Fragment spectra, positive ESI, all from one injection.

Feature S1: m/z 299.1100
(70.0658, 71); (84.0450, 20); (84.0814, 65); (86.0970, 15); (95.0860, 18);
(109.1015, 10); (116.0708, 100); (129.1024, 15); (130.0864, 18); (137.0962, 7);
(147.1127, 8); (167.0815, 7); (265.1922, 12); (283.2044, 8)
By mass alone: 167.0815 C8H11N2O2+, 147.1127 C6H15N2O2+, 137.0962 C9H13O+, 130.0864 C6H12NO2+, 129.1024 C6H13N2O+, 116.0708 C5H10NO2+, 109.1015 C8H13+, 95.0860 C7H11+, 86.0970 C5H12N+, 84.0814 C5H10N+, 84.0450 C4H6NO+, 70.0658 C4H8N+. Commonly read as 84.0814 (lysine or pipecolate immonium), 84.0450 (glutamate or glutamine fragment), 70.0658 (proline immonium), though other structures fit. Formula candidates: C10H15N6O5+ (92% of fragment height). RT = 8.1 min

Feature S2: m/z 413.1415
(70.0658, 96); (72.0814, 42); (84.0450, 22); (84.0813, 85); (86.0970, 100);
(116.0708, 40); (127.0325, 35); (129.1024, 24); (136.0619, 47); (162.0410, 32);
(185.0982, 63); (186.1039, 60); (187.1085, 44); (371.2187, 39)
[M+H]+ of C15H20N6O8; a weak lead is N6-Threonylcarbamoyladenosine, CC(O)C(NC(=O)Nc1ncnc2c1ncn2C1OC(CO)C(O)C1O)C(=O)O or something close to it. RT = 8.1 min.
Chance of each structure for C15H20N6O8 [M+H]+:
- N6-Threonylcarbamoyladenosine, CC(O)C(NC(=O)Nc1ncnc2c1ncn2C1OC(CO)C(O)C1O)C(=O)O (0.34)
- not listed (0.66)
Fragment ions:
- 70.0658 C4H8N+
- 72.0814 C4H10N+
- 84.0450 C4H6NO+
- 84.0813 C5H10N+
- 86.0970 C5H12N+
- 116.0708 C5H10NO2+
- 129.1024 C6H13N2O+
- 136.0619 C5H6N5+
- 187.1085 C8H15N2O3+

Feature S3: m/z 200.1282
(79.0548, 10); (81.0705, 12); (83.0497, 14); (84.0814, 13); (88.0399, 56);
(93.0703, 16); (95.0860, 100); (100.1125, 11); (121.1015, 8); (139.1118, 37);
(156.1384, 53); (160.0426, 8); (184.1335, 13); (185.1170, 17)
C10H18NO3+; most likely C10H17NO3 as [M+H]+. No structure assigned. RT = 8.1 min.
Fragment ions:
- 79.0548 C6H7+
- 81.0705 C6H9+
- 83.0497 C5H7O+
- 84.0814 C5H10N+
- 88.0399 C3H6NO2+
- 93.0703 C7H9+
- 95.0860 C7H11+
- 100.1125 C6H14N+
- 121.1015 C9H13+ loss of CH5NO3
- 139.1118 C9H15O+ loss of CH3NO2
- 156.1384 C9H18NO+ loss of CO2

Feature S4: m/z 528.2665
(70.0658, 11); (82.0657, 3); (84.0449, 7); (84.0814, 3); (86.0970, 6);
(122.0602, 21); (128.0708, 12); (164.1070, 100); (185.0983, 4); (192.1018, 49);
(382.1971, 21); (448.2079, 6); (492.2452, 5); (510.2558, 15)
Precursor loses H2O to 510.2558. By mass alone: 164.1070 C10H14NO+, 128.0708 C6H10NO2+, 122.0602 C7H8NO+, 86.0970 C5H12N+, 84.0449 C4H6NO+, 70.0658 C4H8N+. RT = 8.1 min

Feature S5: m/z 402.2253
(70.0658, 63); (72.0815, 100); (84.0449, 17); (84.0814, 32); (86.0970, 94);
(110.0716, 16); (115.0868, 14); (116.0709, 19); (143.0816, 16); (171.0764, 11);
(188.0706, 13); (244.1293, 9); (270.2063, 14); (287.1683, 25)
By mass alone: 171.0764 C7H11N2O3+, 143.0816 C6H11N2O2+, 116.0709 C5H10NO2+, 115.0868 C5H11N2O+, 110.0716 C5H8N3+, 86.0970 C5H12N+, 84.0814 C5H10N+, 84.0449 C4H6NO+, 72.0815 C4H10N+, 70.0658 C4H8N+. Commonly read as 110.0716 (histidine immonium), 86.0970 (leucine or isoleucine immonium), 84.0814 (lysine or pipecolate immonium), though other structures fit. RT = 8.2 min

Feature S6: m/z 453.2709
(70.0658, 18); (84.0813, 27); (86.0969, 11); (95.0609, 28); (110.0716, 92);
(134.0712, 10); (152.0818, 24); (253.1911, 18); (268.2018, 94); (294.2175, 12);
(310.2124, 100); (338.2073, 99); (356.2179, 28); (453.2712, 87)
C22H37N4O6+; most likely C22H36N4O6 as [M+H]+. No structure assigned. RT = 8.2 min.
Fragment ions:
- 70.0658 C4H8N+
- 84.0813 C5H10N+
- 86.0969 C5H12N+
- 95.0609 C5H7N2+
- 110.0716 C5H8N3+
- 134.0712 C7H8N3+
- 152.0818 C7H10N3O+
- 253.1911 C14H25N2O2+
- 268.2018 C14H26N3O2+
- 294.2175 C16H28N3O2+
- 310.2124 C16H28N3O3+
- 338.2073 C17H28N3O4+
- 356.2179 C17H30N3O5+ loss of C5H7NO
- 453.2712 C22H37N4O6+ (precursor)

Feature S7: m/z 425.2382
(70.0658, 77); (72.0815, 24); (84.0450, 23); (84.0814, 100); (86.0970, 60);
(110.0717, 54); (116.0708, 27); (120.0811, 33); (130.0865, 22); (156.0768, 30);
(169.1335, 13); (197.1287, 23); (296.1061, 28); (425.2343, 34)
By mass alone: 169.1335 C9H17N2O+, 156.0768 C6H10N3O2+, 130.0865 C6H12NO2+, 120.0811 C8H10N+, 116.0708 C5H10NO2+, 110.0717 C5H8N3+, 86.0970 C5H12N+, 84.0814 C5H10N+, 84.0450 C4H6NO+, 72.0815 C4H10N+, 70.0658 C4H8N+. Commonly read as 120.0811 (phenylalanine immonium), 110.0717 (histidine immonium), 86.0970 (leucine or isoleucine immonium), though other structures fit. RT = 8.2 min

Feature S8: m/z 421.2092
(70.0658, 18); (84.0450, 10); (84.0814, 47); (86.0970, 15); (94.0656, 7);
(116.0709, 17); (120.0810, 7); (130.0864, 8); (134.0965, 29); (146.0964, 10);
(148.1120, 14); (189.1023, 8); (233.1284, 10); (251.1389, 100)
By mass alone: 148.1120 C10H14N+, 146.0964 C10H12N+, 134.0965 C9H12N+, 130.0864 C6H12NO2+, 120.0810 C8H10N+, 116.0709 C5H10NO2+, 94.0656 C6H8N+, 86.0970 C5H12N+, 84.0814 C5H10N+, 84.0450 C4H6NO+, 70.0658 C4H8N+. Commonly read as 84.0814 (lysine or pipecolate immonium), 70.0658 (proline immonium), though other structures fit. RT = 8.2 min

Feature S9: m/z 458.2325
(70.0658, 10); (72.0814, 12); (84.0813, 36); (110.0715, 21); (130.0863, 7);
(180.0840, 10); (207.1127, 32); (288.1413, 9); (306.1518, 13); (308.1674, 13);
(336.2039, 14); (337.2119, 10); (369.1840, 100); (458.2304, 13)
By mass alone: 130.0863 C6H12NO2+, 110.0715 C5H8N3+, 84.0813 C5H10N+, 72.0814 C4H10N+, 70.0658 C4H8N+. Commonly read as 110.0715 (histidine immonium), 84.0813 (lysine or pipecolate immonium), though other structures fit. Formula candidates: C21H36N3O6S+ (96% of fragment height). RT = 8.2 min

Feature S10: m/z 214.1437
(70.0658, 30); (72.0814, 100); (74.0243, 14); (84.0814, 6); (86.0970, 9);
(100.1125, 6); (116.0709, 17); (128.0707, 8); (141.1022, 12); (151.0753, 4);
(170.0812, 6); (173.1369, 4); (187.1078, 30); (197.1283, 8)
C11H20NO3+; most likely C11H19NO3 as [M+H]+. No structure assigned. RT = 8.2 min.
Fragment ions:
- 70.0658 C4H8N+
- 72.0814 C4H10N+
- 74.0243 C2H4NO2+
- 84.0814 C5H10N+
- 86.0970 C5H12N+
- 100.1125 C6H14N+
- 116.0709 C5H10NO2+ loss of C6H10O
- 128.0707 C6H10NO2+ loss of C5H10O
- 151.0753 C9H11O2+ loss of C2H9NO
- 170.0812 C8H12NO3+ loss of C3H8

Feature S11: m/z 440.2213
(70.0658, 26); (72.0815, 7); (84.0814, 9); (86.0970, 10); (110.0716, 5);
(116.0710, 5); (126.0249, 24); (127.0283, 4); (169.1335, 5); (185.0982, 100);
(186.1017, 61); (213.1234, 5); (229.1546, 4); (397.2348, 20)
By mass alone: 116.0710 C5H10NO2+, 86.0970 C5H12N+, 84.0814 C5H10N+, 72.0815 C4H10N+, 70.0658 C4H8N+. Commonly read as 70.0658 (proline immonium), though other structures fit. RT = 8.2 min

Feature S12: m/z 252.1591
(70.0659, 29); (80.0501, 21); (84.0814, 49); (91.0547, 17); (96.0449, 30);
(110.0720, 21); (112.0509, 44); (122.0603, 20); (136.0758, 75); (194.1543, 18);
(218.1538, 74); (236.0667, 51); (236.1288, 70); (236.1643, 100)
The ion is C14H22NO3+. RT = 8.2 min.
Fragment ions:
- 70.0659 C4H8N+
- 80.0501 C5H6N+
- 84.0814 C5H10N+
- 91.0547 C7H7+
- 96.0449 C5H6NO+
- 122.0603 C7H8NO+
- 136.0758 C8H10NO+
- 194.1543 C12H20NO+ loss of C2H2O2
- 236.1288 C13H18NO3+ loss of CH4

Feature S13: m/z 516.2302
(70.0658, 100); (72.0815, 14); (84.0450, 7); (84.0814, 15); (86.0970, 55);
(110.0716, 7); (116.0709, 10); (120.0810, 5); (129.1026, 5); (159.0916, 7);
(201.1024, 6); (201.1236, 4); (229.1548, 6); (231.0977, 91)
Tentative composition C21H34N5O10+. RT = 8.3 min.
Chance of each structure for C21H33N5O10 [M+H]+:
- CCC(C)C(NC(=O)C(CC(=O)O)NC(=O)CN)C(=O)NC(CC(=O)O)C(=O)N1CCCC1C(=O)O (in silico) (0.11)
- CC(C)C(NC(=O)CNC(=O)C(N)CCC(=O)O)C(=O)N1CCCC1C(=O)NC(CC(=O)O)C(=O)O (in silico) (0.03)
- not listed (0.86)
Fragment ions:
- 70.0658 C4H8N+
- 72.0815 C4H10N+
- 84.0450 C4H6NO+
- 84.0814 C5H10N+
- 86.0970 C5H12N+
- 110.0716 C5H8N3+
- 116.0709 C5H10NO2+
- 120.0810 C8H10N+
- 129.1026 C6H13N2O+
- 159.0916 C10H11N2+
- 201.1024 C12H13N2O+
- 201.1236 C9H17N2O3+
- 229.1548 C11H21N2O3+
- 231.0977 C9H15N2O5+

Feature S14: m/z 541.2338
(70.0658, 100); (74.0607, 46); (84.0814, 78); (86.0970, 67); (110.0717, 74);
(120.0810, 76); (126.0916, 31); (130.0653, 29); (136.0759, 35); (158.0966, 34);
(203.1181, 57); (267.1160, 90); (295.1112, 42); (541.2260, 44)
By mass alone: 158.0966 C11H12N+, 136.0759 C8H10NO+, 130.0653 C9H8N+, 126.0916 C7H12NO+, 120.0810 C8H10N+, 110.0717 C5H8N3+, 86.0970 C5H12N+, 84.0814 C5H10N+, 74.0607 C3H8NO+, 70.0658 C4H8N+. Commonly read as 136.0759 (tyrosine immonium), 130.0653 (indole methylene), 120.0810 (phenylalanine immonium), though other structures fit. RT = 8.3 min

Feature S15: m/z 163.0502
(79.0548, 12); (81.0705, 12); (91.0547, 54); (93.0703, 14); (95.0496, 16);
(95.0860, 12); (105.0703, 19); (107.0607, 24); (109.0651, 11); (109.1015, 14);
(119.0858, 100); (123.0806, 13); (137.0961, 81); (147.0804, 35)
Tentative composition C8H7N2O2+. This scan alone may not settle the call. Some main peaks are unassigned, so the spectrum may be mixed. RT = 8.3 min

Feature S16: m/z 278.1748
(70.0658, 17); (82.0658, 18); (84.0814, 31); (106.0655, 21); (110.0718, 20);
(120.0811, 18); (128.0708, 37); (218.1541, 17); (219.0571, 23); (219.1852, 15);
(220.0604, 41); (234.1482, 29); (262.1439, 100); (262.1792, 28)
C16H24NO3+; most likely C16H23NO3 as [M+H]+. No structure assigned. RT = 8.3 min.
Fragment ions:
- 70.0658 C4H8N+
- 82.0658 C5H8N+
- 84.0814 C5H10N+
- 106.0655 C7H8N+
- 120.0811 C8H10N+
- 128.0708 C6H10NO2+
- 218.1541 C14H20NO+ loss of C2H4O2
- 262.1439 C15H20NO3+ loss of CH4

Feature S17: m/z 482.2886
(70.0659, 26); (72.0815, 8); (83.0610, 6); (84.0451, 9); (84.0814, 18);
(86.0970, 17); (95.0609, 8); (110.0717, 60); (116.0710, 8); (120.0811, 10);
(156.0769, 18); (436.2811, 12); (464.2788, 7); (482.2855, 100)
Precursor loses H2O to 464.2788. By mass alone: 156.0769 C6H10N3O2+, 120.0811 C8H10N+, 116.0710 C5H10NO2+, 110.0717 C5H8N3+, 95.0609 C5H7N2+, 86.0970 C5H12N+, 84.0814 C5H10N+, 84.0451 C4H6NO+, 83.0610 C4H7N2+, 72.0815 C4H10N+. Commonly read as 120.0811 (phenylalanine immonium), 110.0717 (histidine immonium), 86.0970 (leucine or isoleucine immonium), though other structures fit. RT = 8.3 min

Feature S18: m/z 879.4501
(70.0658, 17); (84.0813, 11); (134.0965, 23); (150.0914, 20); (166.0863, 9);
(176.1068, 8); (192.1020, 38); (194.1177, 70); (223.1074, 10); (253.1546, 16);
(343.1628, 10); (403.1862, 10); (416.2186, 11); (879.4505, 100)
Tentative composition C45H63N6O12+. RT = 8.3 min.
Fragment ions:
- 70.0658 C4H8N+
- 84.0813 C5H10N+
- 134.0965 C9H12N+
- 150.0914 C9H12NO+
- 166.0863 C9H12NO2+
- 176.1068 C11H14NO+
- 192.1020 C11H14NO2+
- 194.1177 C11H16NO2+
- 223.1074 C11H15N2O3+
- 253.1546 C13H21N2O3+
- 343.1628 C14H23N4O6+
- 403.1862 C21H27N2O6+
- 416.2186 C22H30N3O5+
- 879.4505 C45H63N6O12+ (precursor)

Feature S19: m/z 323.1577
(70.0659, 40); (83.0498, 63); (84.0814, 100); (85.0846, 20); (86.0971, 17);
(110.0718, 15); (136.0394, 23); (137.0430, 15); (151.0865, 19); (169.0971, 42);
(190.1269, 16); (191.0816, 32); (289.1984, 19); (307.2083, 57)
By mass alone: 169.0971 C8H13N2O2+, 151.0865 C8H11N2O+, 110.0718 C5H8N3+, 86.0971 C5H12N+, 84.0814 C5H10N+, 83.0498 C5H7O+. Commonly read as 86.0971 (leucine or isoleucine immonium), 84.0814 (lysine or pipecolate immonium), though other structures fit. RT = 8.3 min

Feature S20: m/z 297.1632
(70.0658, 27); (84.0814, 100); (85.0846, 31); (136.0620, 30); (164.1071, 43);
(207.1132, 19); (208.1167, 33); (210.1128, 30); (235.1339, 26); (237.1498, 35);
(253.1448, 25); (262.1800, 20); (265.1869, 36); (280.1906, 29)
By mass alone: 164.1071 C10H14NO+, 84.0814 C5H10N+, 70.0658 C4H8N+. Commonly read as 84.0814 (lysine or pipecolate immonium), 70.0658 (proline immonium), though other structures fit. RT = 8.4 min

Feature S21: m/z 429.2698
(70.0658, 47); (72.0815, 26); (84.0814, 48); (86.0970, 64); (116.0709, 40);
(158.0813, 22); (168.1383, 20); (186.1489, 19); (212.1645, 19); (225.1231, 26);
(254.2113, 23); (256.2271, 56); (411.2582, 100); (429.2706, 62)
By mass alone: 168.1383 C10H18NO+, 158.0813 C7H12NO3+, 116.0709 C5H10NO2+, 86.0970 C5H12N+, 84.0814 C5H10N+, 72.0815 C4H10N+, 70.0658 C4H8N+. Commonly read as 86.0970 (leucine or isoleucine immonium), 84.0814 (lysine or pipecolate immonium), 70.0658 (proline immonium), though other structures fit. RT = 8.4 min

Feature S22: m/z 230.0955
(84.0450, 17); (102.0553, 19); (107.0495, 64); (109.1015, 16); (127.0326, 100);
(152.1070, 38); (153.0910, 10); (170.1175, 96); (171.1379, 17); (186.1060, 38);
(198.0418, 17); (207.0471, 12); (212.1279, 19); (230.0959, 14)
Precursor loses CO2 to 186.1060. By mass alone: 170.1175 C9H16NO2+, 152.1070 C9H14NO+, 109.1015 C8H13+, 107.0495 C7H7O+, 102.0553 C4H8NO2+, 84.0450 C4H6NO+. Commonly read as 84.0450 (glutamate or glutamine fragment), though other structures fit. Formula candidates: C9H16N3O2S+ (76% of fragment height). RT = 8.4 min

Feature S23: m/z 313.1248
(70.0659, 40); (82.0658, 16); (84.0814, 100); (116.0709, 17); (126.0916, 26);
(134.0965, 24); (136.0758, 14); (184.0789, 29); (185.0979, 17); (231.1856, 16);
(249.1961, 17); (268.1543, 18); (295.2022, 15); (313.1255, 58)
By mass alone: 116.0709 C5H10NO2+, 84.0814 C5H10N+, 82.0658 C5H8N+. Commonly read as 84.0814 (lysine or pipecolate immonium), though other structures fit. RT = 8.4 min

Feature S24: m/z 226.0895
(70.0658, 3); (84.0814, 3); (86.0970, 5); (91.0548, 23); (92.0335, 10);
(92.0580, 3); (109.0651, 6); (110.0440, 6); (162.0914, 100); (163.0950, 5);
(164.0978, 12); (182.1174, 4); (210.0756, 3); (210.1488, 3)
C11H16NO2S+; most likely C11H15NO2S as [M+H]+. No structure assigned. RT = 8.4 min.
Fragment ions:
- 86.0970 C5H12N+
- 91.0548 C7H7+
- 109.0651 C7H9O+
- 162.0914 C10H12NO+ loss of CH4OS

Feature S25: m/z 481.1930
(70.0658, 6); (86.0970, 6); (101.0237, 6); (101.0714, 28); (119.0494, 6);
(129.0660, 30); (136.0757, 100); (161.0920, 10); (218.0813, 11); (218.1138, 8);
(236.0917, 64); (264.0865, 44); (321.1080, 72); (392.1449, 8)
By mass alone: 161.0920 C6H13N2O3+, 136.0757 C8H10NO+, 129.0660 C5H9N2O2+, 101.0714 C4H9N2O+, 101.0237 C4H5O3+, 86.0970 C5H12N+, 70.0658 C4H8N+. Commonly read as 136.0757 (tyrosine immonium), though other structures fit. Formula candidates: C21H29N4O9+ (100% of fragment height). RT = 8.4 min

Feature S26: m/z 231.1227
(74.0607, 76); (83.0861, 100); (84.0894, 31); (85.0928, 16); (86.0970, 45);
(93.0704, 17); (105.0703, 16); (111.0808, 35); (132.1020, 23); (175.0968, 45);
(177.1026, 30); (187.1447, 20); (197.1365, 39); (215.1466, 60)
Precursor loses H2S to 197.1365. By mass alone: 111.0808 C7H11O+, 93.0704 C7H9+, 86.0970 C5H12N+, 83.0861 C6H11+, 74.0607 C3H8NO+. Commonly read as 86.0970 (leucine or isoleucine immonium), though other structures fit. RT = 8.5 min

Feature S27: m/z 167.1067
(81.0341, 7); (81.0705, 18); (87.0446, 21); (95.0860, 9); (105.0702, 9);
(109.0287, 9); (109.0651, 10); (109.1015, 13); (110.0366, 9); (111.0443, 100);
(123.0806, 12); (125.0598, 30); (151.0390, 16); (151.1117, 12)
C10H15O2+; most likely C10H14O2 as [M+H]+. No structure assigned. RT = 8.5 min.
Fragment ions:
- 81.0341 C5H5O+ loss of C5H10O
- 81.0705 C6H9+ loss of C4H6O2
- 87.0446 C4H7O2+ loss of C6H8
- 95.0860 C7H11+ loss of C3H4O2
- 105.0702 C8H9+ loss of C2H6O2
- 109.0287 C6H5O2+ loss of C4H10
- 109.0651 C7H9O+ loss of C3H6O
- 109.1015 C8H13+ loss of C2H2O2
- 111.0443 C6H7O2+ loss of C4H8
- 123.0806 C8H11O+ loss of C2H4O
- 125.0598 C7H9O2+ loss of C3H6

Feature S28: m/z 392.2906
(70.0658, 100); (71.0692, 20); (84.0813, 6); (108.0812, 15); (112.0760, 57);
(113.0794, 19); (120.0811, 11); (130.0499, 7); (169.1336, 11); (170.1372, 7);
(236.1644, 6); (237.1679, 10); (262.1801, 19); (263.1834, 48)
By mass alone: 169.1336 C9H17N2O+, 130.0499 C5H8NO3+, 120.0811 C8H10N+, 112.0760 C6H10NO+, 108.0812 C7H10N+, 84.0813 C5H10N+, 70.0658 C4H8N+. Commonly read as 70.0658 (proline immonium), though other structures fit. RT = 8.5 min

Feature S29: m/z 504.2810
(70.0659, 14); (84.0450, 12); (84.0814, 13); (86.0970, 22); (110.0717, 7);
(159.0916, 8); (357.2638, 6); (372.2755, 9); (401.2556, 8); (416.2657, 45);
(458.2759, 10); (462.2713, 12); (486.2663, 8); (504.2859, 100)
Precursor loses C2H2O to 462.2713, CH2O2 to 458.2759. By mass alone: 159.0916 C10H11N2+, 110.0717 C5H8N3+, 86.0970 C5H12N+, 84.0814 C5H10N+, 84.0450 C4H6NO+. Commonly read as 159.0916 (tryptophan immonium), 110.0717 (histidine immonium), 86.0970 (leucine or isoleucine immonium), though other structures fit. RT = 8.5 min

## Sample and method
Source: Streptomyces pratensis
MS platform: Q Exactive
Study design: Streptomyces species, including clavulanic acid producers, were grown on solid media and extracted with methanol (M) or PBS. Extracts were compared by untargeted LC-MS/MS to link metabolites to biosynthetic gene clusters. Runs include overexpression and knockout strains versus wild type, several media, environmental samples, media controls and blanks.
This injection: extract: PBS; genotype: wild type; medium: SY
Project: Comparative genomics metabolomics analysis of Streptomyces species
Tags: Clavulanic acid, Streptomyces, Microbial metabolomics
